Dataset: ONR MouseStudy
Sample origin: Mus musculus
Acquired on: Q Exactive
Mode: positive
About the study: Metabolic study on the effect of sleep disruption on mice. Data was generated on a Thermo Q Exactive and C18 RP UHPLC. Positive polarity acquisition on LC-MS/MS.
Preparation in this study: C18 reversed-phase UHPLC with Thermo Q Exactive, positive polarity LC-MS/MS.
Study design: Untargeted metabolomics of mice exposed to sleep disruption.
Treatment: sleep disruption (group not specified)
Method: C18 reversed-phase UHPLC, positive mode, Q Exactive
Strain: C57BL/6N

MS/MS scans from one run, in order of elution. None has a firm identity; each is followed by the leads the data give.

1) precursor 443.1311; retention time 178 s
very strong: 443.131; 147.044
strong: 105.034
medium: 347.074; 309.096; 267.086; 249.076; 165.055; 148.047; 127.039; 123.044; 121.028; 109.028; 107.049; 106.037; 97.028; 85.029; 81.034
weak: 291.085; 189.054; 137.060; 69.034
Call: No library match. Candidate ion formulas, none certain: C18H23N2O11+ (score 0.20, explains 100%). Low-mass fragments fit 85.029 C4H5O2+.

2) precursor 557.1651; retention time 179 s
very strong: 301.070 [C16H13O6+]; 183.029 [C8H7O5+]; 165.018 [C8H5O4+]; 107.049 [C7H7O+]
strong: 302.073; 289.070 [C15H13O6+]; 243.065 [C14H11O4+]; 153.018 [C7H5O4+]; 139.039 [C7H7O3+]
medium: 395.112 [C22H19O7+]; 271.060 [C15H11O5+]; 259.060 [C14H11O5+]; 255.065 [C15H11O4+]; 215.070 [C13H11O3+]; 195.029 [C9H7O5+]; 179.034 [C9H7O4+]; 149.023 [C8H5O3+]; 123.044 [C7H7O2+]; 108.052; 105.033 [C7H5O+]; 97.028 [C5H5O2+]; 85.029 [C4H5O2+]
Call: Ion C28H29O12+, likely [M+H]+ of C28H28O12; structure open. Estimated probability 0.87.

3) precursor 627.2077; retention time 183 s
very strong: 147.044
strong: 177.055 [C10H9O3+]; 137.060 [C8H9O2+]; 124.039; 107.049 [C7H7O+]; 105.034 [C7H5O+]
medium: 303.085 [C16H15O6+]; 287.091 [C16H15O5+]; 219.102 [C13H15O3+]; 205.048; 179.071 [C10H11O3+]; 178.058; 167.034 [C8H7O4+]; 165.054 [C9H9O3+]; 163.040 [C9H7O3+]; 151.039 [C8H7O3+]; 149.060 [C9H9O2+]; 148.047; 145.028 [C9H5O2+]; 119.049 [C8H7O+]; 97.028 [C5H5O2+]; 85.028 [C4H5O2+]
Call: Tentative composition C32H35O13+. Estimated probability 0.59.

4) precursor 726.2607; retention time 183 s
very strong: 107.049 [C7H7O+]; 105.034 [C7H5O+]
strong: 267.086 [C13H15O6+]
medium: 268.089; 249.076 [C13H13O5+]; 231.065 [C13H11O4+]; 147.044; 127.039 [C6H7O3+]; 123.044 [C7H7O2+]; 108.052; 106.037; 69.034 [C4H5O+]
Call: Tentative composition C33H44NO17+. Another ion of the same compound would help confirm this. Estimated probability 0.60.

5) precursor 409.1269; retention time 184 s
very strong: 107.049 [C7H7O+]; 105.034 [C7H5O+]
strong: 267.086 [C13H15O6+]; 179.034 [C9H7O4+]
medium: 285.075 [C16H13O5+]; 273.075 [C15H13O5+]; 269.080 [C16H13O4+]; 257.081 [C15H13O4+]; 256.073; 249.076 [C13H13O5+]; 197.044 [C9H9O5+]; 167.034 [C8H7O4+]; 127.039 [C6H7O3+]; 108.052; 106.037; 69.034 [C4H5O+]
Call: Tentative composition C23H21O7+. Likely class: Benzene and substituted derivatives. Estimated probability 0.59.

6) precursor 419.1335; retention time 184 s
very strong: 287.091 [C16H15O5+]
strong: 288.094; 167.034 [C8H7O4+]; 147.044
medium: 273.075 [C15H13O5+]; 73.029 [C3H5O2+]
Call: Tentative composition C21H23O9+. Likely class: Flavonoids. Estimated probability 0.83.
Candidates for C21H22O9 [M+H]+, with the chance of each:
- Sakuranetin-4'-O-xylopyranoside, COc1cc(O)c2c(c1)OC(c1ccc(OC3OCC(O)C(O)C3O)cc1)CC2=O (13%)
- COc1cc2c(c(OC3OCC(O)C(O)C3O)c1)C(=O)CC(c1ccc(O)cc1)O2 (8%)
- something else (79%)

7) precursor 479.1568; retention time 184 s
very strong: 287.091 [C16H15O5+]
strong: 288.094; 167.034 [C8H7O4+]; 147.044; 97.028 [C5H5O2+]
medium: 301.070 [C16H13O6+]; 209.044 [C10H9O5+]; 177.055 [C10H9O3+]; 148.047; 111.044 [C6H7O2+]; 69.034 [C4H5O+]
Call: Tentative composition C23H27O11+. Another ion of the same compound would help confirm this. Estimated probability 0.65.

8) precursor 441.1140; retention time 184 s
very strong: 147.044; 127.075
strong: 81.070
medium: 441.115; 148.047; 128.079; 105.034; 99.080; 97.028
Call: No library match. Candidate ion formulas, none certain: C18H21N2O11+ (score 0.34, explains 90%). Low-mass fragments fit 81.070 C6H9+.

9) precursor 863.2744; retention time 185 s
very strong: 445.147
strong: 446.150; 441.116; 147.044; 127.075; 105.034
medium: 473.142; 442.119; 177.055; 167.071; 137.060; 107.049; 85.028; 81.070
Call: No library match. No confident formula. Low-mass fragments fit 85.028 C4H5O2+, 81.070 C6H9+.

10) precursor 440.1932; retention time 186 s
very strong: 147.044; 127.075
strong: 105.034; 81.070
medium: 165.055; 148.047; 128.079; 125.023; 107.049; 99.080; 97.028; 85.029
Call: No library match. Candidate ion formulas, none certain: C21H30NO9+ (score 0.10, explains 89%). Low-mass fragments fit 81.070 C6H9+.

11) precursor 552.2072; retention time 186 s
very strong: 267.086 [C13H15O6+]; 105.034 [C7H5O+]; 85.029 [C4H5O2+]; 71.049 [C4H7O+]
strong: 129.055 [C6H9O3+]; 97.028 [C5H5O2+]
medium: 268.090; 249.076 [C13H13O5+]; 164.092 [C6H14NO4+]; 147.065 [C6H11O4+]; 145.049 [C6H9O4+]; 127.039 [C6H7O3+]; 123.044 [C7H7O2+]; 111.044 [C6H7O2+]; 106.037; 83.049 [C5H7O+]; 57.034 [C3H5O+]
Call: Ion C26H34NO12+, likely [M+NH4]+ of C26H30O12; structure open. Estimated probability 0.76.

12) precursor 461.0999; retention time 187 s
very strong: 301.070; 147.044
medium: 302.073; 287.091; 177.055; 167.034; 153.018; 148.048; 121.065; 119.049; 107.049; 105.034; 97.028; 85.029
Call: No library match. Candidate ion formulas, none certain: C29H17O6+ (score 0.11, explains 95%). Low-mass fragments fit 85.029 C4H5O2+.

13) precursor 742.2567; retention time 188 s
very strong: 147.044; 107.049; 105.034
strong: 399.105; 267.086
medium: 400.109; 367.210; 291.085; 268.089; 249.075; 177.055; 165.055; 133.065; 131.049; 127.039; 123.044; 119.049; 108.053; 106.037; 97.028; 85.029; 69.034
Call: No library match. No confident formula. Low-mass fragments fit 85.029 C4H5O2+, 69.034 C4H5O+.

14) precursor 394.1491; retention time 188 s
very strong: 113.060 [C6H9O2+]; 105.034 [C7H5O+]
strong: 143.034 [C6H7O4+]; 137.060 [C8H9O2+]; 97.028 [C5H5O2+]; 95.049 [C6H7O+]
medium: 299.091 [C17H15O5+]; 287.091 [C16H15O5+]; 219.065 [C12H11O4+]; 197.044 [C9H9O5+]; 179.034 [C9H7O4+]; 125.023 [C6H5O3+]; 123.044 [C7H7O2+]; 107.049 [C7H7O+]; 106.037; 69.034 [C4H5O+]; 67.055 [C5H7+]
Call: Tentative composition C19H24NO8+. Estimated probability 0.66.

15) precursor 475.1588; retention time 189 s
very strong: 475.158 [precursor]; 313.106 [C18H17O5+]; 279.086 [C14H15O6+]
strong: 251.091 [C13H15O5+]; 207.065 [C11H11O4+]; 177.055 [C10H9O3+]; 151.039 [C8H7O3+]; 147.044; 124.039; 107.049 [C7H7O+]
medium: 314.110; 280.089; 252.094; 247.060 [C13H11O5+]; 196.073 [C10H12O4+•]; 195.065 [C10H11O4+]; 178.062 [C10H10O3+•]; 153.054 [C8H9O3+]; 148.048; 145.029 [C9H5O2+]; 105.034 [C7H5O+]
weak: 85.028 [C4H5O2+]
Call: Ion C24H27O10+, likely [M+H]+ of C24H26O10; structure open. Estimated probability 0.74.

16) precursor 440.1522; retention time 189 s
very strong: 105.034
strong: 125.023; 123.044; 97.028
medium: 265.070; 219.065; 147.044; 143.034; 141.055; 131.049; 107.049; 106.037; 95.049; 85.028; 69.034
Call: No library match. Candidate ion formulas, none certain: C18H27NNaO10+ (score 0.16, explains 96%).

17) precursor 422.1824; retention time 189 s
very strong: 147.044; 105.034 [C7H5O+]
strong: 289.097 [C18H13N2O2+]; 125.023 [C6H5O3+]; 107.049 [C7H7O+]; 97.028 [C5H5O2+]
medium: 403.137; 290.099; 288.095; 287.091; 167.034 [C8H7O4+]; 165.055 [C9H9O3+]; 148.047; 143.034 [C6H7O4+]; 141.055 [C7H9O3+]; 127.075 [C7H11O2+]; 123.044 [C7H7O2+]; 119.049 [C8H7O+]; 95.049 [C6H7O+]; 91.054 [C7H7+]; 81.070 [C6H9+]; 69.034 [C4H5O+]
Call: Tentative composition C22H24N5O4+. Estimated probability 0.59.

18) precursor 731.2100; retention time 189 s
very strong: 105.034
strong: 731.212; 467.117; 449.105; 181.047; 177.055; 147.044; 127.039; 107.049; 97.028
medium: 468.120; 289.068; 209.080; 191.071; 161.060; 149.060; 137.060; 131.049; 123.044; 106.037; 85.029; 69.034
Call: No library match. No confident formula. Low-mass fragments fit 85.029 C4H5O2+, 69.034 C4H5O+.

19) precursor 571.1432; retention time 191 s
very strong: 105.034 [C7H5O+]
strong: 249.076 [C13H13O5+]; 153.018 [C7H5O4+]; 127.039 [C6H7O3+]; 123.044 [C7H7O2+]; 109.028 [C6H5O2+]
medium: 305.065 [C15H13O7+]; 287.055 [C15H11O6+]; 259.060 [C14H11O5+]; 231.065 [C13H11O4+]; 195.029 [C9H7O5+]; 171.029 [C7H7O5+]; 149.023 [C8H5O3+]; 131.049 [C9H7O+]; 106.037; 97.028 [C5H5O2+]; 85.029 [C4H5O2+]; 81.034 [C5H5O+]; 69.034 [C4H5O+]
Call: Tentative composition C28H27O13+. Estimated probability 0.83.

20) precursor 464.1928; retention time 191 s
very strong: 131.049
strong: 249.076; 163.075; 105.034
medium: 303.086; 287.091; 257.080; 177.055; 167.034; 164.079; 163.039; 147.044; 132.052; 127.039; 123.044; 109.028; 107.049; 103.054; 97.028; 85.029; 81.034
Call: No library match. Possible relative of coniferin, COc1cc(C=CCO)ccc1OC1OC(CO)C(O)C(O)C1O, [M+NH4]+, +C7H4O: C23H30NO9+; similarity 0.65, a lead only. No confident formula. Low-mass fragments fit 103.054 C8H7+.

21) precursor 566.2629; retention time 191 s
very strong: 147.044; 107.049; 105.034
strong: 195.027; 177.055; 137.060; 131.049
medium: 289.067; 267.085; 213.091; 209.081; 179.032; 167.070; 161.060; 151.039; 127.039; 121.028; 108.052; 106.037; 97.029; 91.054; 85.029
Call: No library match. No confident formula. Low-mass fragments fit 91.054 C7H7+, 85.029 C4H5O2+.

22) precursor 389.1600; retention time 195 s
very strong: 209.081 [C11H13O4+]; 181.050 [C9H9O4+]; 177.055 [C10H9O3+]
strong: 389.159 [precursor]; 339.123 [C20H19O5+]; 189.091 [C12H13O2+]; 175.076 [C11H11O2+]; 167.070 [C9H11O3+]; 137.060 [C8H9O2+]; 131.049 [C9H7O+]; 123.044 [C7H7O2+]; 121.028 [C7H5O2+]; 107.049 [C7H7O+]; 105.034 [C7H5O+]; 55.018 [C3H3O+]
medium: 371.150 [C21H23O6+]; 291.195; 277.086 [C18H13O3+]; 182.053; 163.075 [C10H11O2+]; 149.060 [C9H9O2+]; 97.065 [C6H9O+]
Call: Ion C21H25O7+, likely [M+H]+ of C21H24O7; structure open. Likely class: Furanoid lignans. Estimated probability 0.72.
Candidates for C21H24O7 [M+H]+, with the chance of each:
- Medioresil, COc1cc(C2OCC3C(c4cc(OC)c(O)c(OC)c4)OCC23)ccc1O (12%)
- COc1cc(CC2COCC2C(=O)c2cc(OC)c(O)c(OC)c2)ccc1O (in silico) (11%)
- something else (77%)
